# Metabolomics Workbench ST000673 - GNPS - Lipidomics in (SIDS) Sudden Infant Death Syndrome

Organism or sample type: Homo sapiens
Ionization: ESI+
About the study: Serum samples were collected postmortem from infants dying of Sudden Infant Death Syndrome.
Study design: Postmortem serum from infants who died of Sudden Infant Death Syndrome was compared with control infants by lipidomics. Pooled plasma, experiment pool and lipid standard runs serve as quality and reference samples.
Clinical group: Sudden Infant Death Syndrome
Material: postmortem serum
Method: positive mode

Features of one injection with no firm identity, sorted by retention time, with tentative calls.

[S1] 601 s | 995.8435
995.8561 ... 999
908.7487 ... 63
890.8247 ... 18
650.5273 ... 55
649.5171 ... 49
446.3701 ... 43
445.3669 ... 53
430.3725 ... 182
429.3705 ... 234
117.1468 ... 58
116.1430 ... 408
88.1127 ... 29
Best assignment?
By mass alone: 116.1430 C7H18N+, 88.1127 C5H14N+.

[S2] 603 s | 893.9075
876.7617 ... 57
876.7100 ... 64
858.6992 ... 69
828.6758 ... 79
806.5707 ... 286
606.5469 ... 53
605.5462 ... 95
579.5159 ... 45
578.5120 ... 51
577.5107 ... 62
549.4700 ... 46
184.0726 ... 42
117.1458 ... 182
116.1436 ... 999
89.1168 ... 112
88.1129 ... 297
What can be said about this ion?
By mass alone: 116.1436 C7H18N+, 88.1129 C5H14N+.

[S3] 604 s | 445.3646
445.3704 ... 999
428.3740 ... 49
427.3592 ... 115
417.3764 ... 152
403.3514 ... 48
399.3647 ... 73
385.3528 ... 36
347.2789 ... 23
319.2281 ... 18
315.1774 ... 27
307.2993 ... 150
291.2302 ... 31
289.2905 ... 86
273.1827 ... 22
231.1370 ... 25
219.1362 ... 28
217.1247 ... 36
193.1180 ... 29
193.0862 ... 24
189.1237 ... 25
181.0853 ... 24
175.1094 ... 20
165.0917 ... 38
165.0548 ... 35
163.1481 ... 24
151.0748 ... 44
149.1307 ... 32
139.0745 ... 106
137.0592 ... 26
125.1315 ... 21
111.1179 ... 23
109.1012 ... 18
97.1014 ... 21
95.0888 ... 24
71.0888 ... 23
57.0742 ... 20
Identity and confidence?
By mass alone: 163.1481 C12H19+, 125.1315 C9H17+, 109.1012 C8H13+, 97.1014 C7H13+.
